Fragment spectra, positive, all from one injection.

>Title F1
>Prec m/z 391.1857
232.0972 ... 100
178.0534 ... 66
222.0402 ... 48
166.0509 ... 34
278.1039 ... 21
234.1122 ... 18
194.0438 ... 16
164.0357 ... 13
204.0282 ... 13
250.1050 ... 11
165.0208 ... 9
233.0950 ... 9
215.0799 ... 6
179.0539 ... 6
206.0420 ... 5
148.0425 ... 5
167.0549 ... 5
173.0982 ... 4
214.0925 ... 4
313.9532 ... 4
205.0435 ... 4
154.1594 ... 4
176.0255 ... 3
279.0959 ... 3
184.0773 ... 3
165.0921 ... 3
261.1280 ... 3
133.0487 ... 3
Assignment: Ion formula probably C20H27N2O6+. Estimated probability 0.53. tR 3.9 min.
Peaks:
- 164.0357 = C8H6NO3+
- 166.0509 = C8H8NO3+
- 173.0982 = C12H13O+
- 222.0402 = C10H8NO5+
- 232.0972 = C13H14NO3+
- 233.0950 = C12H13N2O3+
- 234.1122 = C13H16NO3+
- 278.1039 = C14H16NO5+

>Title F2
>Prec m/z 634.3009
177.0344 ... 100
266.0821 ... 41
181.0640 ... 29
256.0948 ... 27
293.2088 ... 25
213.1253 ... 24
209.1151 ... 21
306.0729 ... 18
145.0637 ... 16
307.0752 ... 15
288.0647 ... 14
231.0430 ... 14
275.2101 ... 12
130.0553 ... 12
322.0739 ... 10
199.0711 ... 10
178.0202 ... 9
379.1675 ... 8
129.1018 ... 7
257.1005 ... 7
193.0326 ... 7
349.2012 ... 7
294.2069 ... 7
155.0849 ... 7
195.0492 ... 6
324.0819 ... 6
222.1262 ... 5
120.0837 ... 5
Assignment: Ion formula probably C28H48N3O11S+. Estimated probability 0.81. tR 4.0 min.
Peaks:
- 120.0837 = C5H14NS+
- 129.1018 = C6H13N2O+
- 145.0637 = C8H7N3+•
- 181.0640 = C5H13N2O3S+
- 193.0326 = C10H9O2S+
- 195.0492 = C10H11O2S+
- 199.0711 = C8H11N2O4+
- 209.1151 = C7H17N2O5+
- 213.1253 = C10H17N2O3+
- 256.0948 = C10H14N3O5+
- 293.2088 = C13H29N2O5+
- 294.2069 = C17H28NO3+

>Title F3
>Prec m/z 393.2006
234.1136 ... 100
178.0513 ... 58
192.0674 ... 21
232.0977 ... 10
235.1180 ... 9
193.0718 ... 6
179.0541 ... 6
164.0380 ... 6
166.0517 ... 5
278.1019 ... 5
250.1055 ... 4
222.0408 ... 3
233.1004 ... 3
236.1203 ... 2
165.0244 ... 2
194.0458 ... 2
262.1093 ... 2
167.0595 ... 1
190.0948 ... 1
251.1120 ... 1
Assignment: Ion formula probably C20H29N2O6+. Estimated probability 0.66. tR 4.0 min.
Peaks:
- 166.0517 = C8H8NO3+
- 178.0513 = C9H8NO3+
- 192.0674 = C10H10NO3+
- 232.0977 = C13H14NO3+
- 234.1136 = C13H16NO3+
- 278.1019 = C14H16NO5+

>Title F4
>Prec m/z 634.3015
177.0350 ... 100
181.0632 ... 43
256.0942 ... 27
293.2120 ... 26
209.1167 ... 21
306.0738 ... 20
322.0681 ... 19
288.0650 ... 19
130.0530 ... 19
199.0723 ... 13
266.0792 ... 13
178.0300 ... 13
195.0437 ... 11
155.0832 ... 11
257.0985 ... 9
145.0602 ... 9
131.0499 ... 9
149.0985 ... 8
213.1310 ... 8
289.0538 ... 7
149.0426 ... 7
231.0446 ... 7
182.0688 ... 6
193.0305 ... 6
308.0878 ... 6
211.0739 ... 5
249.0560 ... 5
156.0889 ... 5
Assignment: Ion formula probably C28H48N3O11S+. Estimated probability 0.81. tR 4.0 min.
Peaks:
- 130.0530 = C8H6N2+•
- 131.0499 = C9H7O+
- 149.0426 = C9H9S+
- 155.0832 = C7H11N2O2+
- 181.0632 = C11H7N3+•
- 199.0723 = C8H11N2O4+
- 211.0739 = C9H11N2O4+
- 213.1310 = C12H21OS+
- 256.0942 = C10H14N3O5+
- 266.0792 = C11H12N3O5+
- 293.2120 = C18H29O3+
- 306.0738 = C13H12N3O6+

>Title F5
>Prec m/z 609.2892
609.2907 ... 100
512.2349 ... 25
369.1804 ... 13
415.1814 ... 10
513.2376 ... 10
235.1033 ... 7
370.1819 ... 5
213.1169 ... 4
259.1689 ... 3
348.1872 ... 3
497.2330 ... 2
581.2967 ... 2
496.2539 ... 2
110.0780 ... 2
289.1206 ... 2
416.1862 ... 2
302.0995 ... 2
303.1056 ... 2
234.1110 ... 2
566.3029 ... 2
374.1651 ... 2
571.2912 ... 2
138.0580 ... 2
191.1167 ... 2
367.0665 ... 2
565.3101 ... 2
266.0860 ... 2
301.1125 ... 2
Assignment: Likely formula C30H42N4O8 ([M+Na]+, ion C30H42N4NaO8+). Estimated probability 0.90. tR 4.0 min.
Peaks:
- 191.1167 = C9H16N2NaO+
- 213.1169 = C14H15NO+•
- 266.0860 = C7H17NNaO8+
- 301.1125 = C9H18N4NaO6+
- 367.0665 = C15H12N4NaO6+
- 497.2330 = C27H33N2O7+
- 581.2967 = C29H42N4NaO7+ loss of CO
- 609.2907 = C30H42N4NaO8+ (precursor)

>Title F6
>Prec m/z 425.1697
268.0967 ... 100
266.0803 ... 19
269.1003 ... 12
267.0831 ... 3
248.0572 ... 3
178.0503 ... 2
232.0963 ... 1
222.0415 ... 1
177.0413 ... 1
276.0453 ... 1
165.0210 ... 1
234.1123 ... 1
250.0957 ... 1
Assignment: Ion formula probably C23H25N2O6+. Estimated probability 0.61. tR 4.0 min.
Peaks:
- 266.0803 = C13H14O6+•
- 268.0967 = C16H14NO3+

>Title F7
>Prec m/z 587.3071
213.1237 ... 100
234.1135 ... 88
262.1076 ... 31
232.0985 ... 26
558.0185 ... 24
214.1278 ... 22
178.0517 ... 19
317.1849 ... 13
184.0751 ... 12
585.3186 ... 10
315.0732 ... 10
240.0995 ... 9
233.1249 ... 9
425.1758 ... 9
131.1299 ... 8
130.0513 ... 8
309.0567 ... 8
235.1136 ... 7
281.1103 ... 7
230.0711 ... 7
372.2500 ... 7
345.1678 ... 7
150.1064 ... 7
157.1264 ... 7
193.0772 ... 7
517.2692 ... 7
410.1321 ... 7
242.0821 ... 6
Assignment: Likely formula C30H42N4O8 ([M+H]+, ion C30H43N4O8+). Another ion of the same compound would help confirm this. Estimated probability 0.88. tR 4.1 min.
Peaks:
- 130.0513 = C5H8NO3+
- 131.1299 = C5H15N4+
- 178.0517 = C9H8NO3+
- 193.0772 = C13H9N2+
- 213.1237 = C10H17N2O3+
- 230.0711 = C15H8N3+
- 232.0985 = C13H14NO3+
- 233.1249 = C8H17N4O4+
- 234.1135 = C13H16NO3+
- 235.1136 = C17H15O+
- 240.0995 = C10H14N3O4+
- 242.0821 = C14H12NO3+
- 315.0732 = C14H11N4O5+
- 317.1849 = C13H25N4O5+
- 345.1678 = C15H25N2O7+
- 372.2500 = C18H34N3O5+
- 517.2692 = C26H37N4O7+ loss of C4H6O

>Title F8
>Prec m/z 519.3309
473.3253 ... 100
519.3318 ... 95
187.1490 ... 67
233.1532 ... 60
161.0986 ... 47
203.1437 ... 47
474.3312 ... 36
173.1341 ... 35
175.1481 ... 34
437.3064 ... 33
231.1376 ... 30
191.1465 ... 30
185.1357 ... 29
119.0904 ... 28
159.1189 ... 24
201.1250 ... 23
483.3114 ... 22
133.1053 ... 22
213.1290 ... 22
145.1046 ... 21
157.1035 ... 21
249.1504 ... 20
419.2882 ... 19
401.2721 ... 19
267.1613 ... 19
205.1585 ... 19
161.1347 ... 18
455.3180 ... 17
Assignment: Likely formula C30H46O7 ([M+H]+, ion C30H47O7+). A better scan would help confirm this. Estimated probability 0.79. tR 4.1 min.
Peaks:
- 159.1189 = C12H15+
- 173.1341 = C13H17+
- 175.1481 = C13H19+
- 187.1490 = C14H19+
- 203.1437 = C14H19O+
- 205.1585 = C14H21O+
- 213.1290 = C15H17O+
- 231.1376 = C15H19O2+
- 233.1532 = C15H21O2+
- 249.1504 = C15H21O3+
- 267.1613 = C15H23O4+
- 401.2721 = C25H37O4+
- 437.3064 = C29H41O3+ loss of CH6O4
- 455.3180 = C29H43O4+ loss of CH2O2 + H2O
- 473.3253 = C29H45O5+ loss of CH2O2
- 483.3114 = C30H43O5+ loss of 2 H2O
- 519.3318 = C30H47O7+ (precursor)

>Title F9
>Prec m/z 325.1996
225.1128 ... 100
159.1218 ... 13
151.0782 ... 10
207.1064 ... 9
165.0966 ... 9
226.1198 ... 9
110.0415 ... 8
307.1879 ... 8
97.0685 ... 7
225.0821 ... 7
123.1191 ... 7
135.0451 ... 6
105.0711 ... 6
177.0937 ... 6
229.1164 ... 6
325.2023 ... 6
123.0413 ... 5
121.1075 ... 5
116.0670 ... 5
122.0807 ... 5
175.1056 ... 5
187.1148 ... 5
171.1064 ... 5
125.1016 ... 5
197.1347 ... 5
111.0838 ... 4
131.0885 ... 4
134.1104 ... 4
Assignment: Ion formula probably C16H30NaO5+. A better scan would help confirm this. Some main peaks are unassigned, so the spectrum may be mixed. tR 4.5 min.

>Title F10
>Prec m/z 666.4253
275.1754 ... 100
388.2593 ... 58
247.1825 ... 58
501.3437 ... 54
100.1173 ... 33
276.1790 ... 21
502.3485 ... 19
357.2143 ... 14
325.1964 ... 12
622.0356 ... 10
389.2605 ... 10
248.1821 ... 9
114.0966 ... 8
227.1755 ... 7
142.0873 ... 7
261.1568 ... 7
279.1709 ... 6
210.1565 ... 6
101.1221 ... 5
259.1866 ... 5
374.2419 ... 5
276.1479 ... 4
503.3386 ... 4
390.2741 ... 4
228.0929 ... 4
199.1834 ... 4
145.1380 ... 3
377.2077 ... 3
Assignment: Likely formula C37H55N5O6 ([M+H]+, ion C37H56N5O6+). Likely class: Carboxylic acids and derivatives. Estimated probability 0.79. tR 4.5 min.
Peaks:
- 142.0873 = C7H12NO2+
- 210.1565 = C6H20N5O3+
- 247.1825 = C15H23N2O+
- 261.1568 = C10H21N4O4+
- 279.1709 = C15H23N2O3+
- 325.1964 = C25H25+
- 357.2143 = C16H29N4O5+
- 374.2419 = C16H32N5O5+
- 501.3437 = C28H45N4O4+

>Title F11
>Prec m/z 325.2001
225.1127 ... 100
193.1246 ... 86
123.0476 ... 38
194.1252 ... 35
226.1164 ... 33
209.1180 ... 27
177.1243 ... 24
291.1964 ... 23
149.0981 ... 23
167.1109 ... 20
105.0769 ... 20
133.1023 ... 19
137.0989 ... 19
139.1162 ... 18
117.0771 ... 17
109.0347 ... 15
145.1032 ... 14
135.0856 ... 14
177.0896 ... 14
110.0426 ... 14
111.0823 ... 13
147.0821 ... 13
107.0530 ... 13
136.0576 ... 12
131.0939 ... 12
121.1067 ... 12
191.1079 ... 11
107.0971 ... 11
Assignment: Likely CC(C)(C)c1ccc2c(c1)OCCOCCOCCOCCO2 (C18H28O5, [M+H]+). tR 4.8 min.

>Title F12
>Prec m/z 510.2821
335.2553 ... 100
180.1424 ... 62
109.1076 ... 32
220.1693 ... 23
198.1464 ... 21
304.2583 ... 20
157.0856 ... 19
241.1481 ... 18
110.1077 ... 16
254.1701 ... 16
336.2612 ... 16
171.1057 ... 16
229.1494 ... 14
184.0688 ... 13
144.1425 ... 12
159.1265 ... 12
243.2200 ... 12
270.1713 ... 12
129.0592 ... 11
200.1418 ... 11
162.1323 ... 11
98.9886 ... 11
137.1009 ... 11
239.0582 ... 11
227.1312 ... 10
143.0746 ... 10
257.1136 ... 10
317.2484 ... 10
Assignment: No formula scored well. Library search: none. tR 5.0 min.

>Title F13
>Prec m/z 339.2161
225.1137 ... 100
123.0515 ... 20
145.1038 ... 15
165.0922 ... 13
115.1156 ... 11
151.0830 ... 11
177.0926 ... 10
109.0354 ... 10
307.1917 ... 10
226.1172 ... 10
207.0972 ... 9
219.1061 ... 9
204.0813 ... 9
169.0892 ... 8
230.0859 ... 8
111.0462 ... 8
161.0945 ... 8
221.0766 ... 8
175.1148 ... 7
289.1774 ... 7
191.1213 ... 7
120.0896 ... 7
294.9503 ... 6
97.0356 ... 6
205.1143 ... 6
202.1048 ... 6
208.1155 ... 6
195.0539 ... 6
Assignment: Ion formula probably C19H31O5+. Estimated probability 0.62. tR 5.0 min.
Peaks:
- 165.0922 = C10H13O2+
- 177.0926 = C11H13O2+
- 225.1137 = C12H17O4+
- 307.1917 = C18H27O4+ loss of CH4O

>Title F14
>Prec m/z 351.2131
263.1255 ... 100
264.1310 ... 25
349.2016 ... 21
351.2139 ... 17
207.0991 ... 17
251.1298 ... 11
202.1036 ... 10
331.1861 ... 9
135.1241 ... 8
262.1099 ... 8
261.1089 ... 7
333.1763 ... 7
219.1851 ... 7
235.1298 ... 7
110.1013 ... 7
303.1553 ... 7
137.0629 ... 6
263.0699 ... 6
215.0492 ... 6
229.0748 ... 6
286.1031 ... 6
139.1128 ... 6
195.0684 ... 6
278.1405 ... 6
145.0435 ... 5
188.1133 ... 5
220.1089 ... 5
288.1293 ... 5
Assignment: A weak lead: FA 18:2;O3, C18H32O5, [M+Na]+. A better scan would help confirm this. Estimated probability 0.64. tR 5.1 min.
Peaks:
- 139.1128 = C9H15O+
- 207.0991 = C10H16NaO3+
- 263.1255 = C13H20NaO4+ loss of C5H12O
- 351.2139 = C18H32NaO5+ (precursor)

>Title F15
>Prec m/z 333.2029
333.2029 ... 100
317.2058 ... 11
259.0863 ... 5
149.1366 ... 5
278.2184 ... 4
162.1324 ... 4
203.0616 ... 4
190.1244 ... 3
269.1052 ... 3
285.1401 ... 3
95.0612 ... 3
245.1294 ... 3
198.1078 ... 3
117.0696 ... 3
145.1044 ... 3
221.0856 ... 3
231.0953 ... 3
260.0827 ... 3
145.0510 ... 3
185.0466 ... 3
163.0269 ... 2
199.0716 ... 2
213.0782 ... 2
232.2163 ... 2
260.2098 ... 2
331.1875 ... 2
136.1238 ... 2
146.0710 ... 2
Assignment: The ion is C18H30NaO4+. Another ion of the same compound would help confirm this. tR 5.1 min.

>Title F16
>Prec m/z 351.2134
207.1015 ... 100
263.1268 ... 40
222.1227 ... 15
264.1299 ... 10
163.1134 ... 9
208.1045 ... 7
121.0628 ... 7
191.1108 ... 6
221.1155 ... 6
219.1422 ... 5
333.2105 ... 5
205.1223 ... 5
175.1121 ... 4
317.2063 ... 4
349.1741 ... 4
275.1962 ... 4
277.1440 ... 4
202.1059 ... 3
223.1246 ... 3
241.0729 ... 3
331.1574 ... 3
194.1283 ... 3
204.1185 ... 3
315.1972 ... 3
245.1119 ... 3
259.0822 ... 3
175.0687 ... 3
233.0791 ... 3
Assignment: A weak lead: FA 18:2;O3, C18H32O5, [M+Na]+. A better scan would help confirm this. Estimated probability 0.66. tR 5.2 min.
Peaks:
- 121.0628 = C6H10NaO+
- 163.1134 = C11H15O+
- 175.1121 = C12H15O+
- 205.1223 = C11H18NaO2+
- 207.1015 = C10H16NaO3+
- 221.1155 = C11H18NaO3+
- 263.1268 = C13H20NaO4+ loss of C5H12O

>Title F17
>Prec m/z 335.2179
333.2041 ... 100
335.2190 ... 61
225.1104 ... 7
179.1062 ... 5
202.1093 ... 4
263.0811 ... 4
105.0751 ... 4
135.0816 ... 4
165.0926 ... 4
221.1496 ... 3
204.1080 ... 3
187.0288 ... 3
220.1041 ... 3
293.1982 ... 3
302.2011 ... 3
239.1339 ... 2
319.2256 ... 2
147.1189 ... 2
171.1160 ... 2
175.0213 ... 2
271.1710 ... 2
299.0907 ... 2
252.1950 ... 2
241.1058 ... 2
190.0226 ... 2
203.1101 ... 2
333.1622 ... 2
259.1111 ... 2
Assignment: Ion formula probably C18H32NaO4+. tR 5.3 min.

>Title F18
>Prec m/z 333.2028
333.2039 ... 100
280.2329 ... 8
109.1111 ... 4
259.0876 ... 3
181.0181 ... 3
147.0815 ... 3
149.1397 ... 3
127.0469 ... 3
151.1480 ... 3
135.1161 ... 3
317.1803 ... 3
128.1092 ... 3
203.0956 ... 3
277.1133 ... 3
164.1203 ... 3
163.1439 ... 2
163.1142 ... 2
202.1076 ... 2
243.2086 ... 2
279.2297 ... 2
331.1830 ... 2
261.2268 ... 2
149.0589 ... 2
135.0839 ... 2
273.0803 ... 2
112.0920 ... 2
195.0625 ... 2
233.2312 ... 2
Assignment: Small ions: 163.1439 C7H19N2O2+, 149.1397 C5H17N4O+. No formula scored well. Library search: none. tR 5.3 min.

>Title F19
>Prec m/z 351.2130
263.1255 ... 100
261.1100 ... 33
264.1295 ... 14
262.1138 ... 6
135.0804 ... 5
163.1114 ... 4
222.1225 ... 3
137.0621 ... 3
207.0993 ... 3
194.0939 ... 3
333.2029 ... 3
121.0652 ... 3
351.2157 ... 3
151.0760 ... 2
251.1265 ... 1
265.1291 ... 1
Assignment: A weak lead: FA 18:2;O3, C18H32O5, [M+Na]+. A better scan would help confirm this. Estimated probability 0.63. tR 5.3 min.
Peaks:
- 135.0804 = C9H11O+
- 263.1255 = C13H20NaO4+ loss of C5H12O
- 351.2157 = C18H32NaO5+ (precursor)

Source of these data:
Sample origin: Trachymyrmex septentrionalis fungus garden with Trichoderma
Instrument: impact
Study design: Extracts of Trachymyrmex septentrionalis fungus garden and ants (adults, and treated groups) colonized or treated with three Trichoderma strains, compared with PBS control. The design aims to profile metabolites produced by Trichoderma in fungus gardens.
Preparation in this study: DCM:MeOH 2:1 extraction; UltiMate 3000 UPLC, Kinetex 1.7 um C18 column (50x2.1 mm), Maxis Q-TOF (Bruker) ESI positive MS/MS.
This injection: extract: dichloromethane-methanol 2:1; treatment: Trichoderma sp. JKS1879; material: fungus garden
Study: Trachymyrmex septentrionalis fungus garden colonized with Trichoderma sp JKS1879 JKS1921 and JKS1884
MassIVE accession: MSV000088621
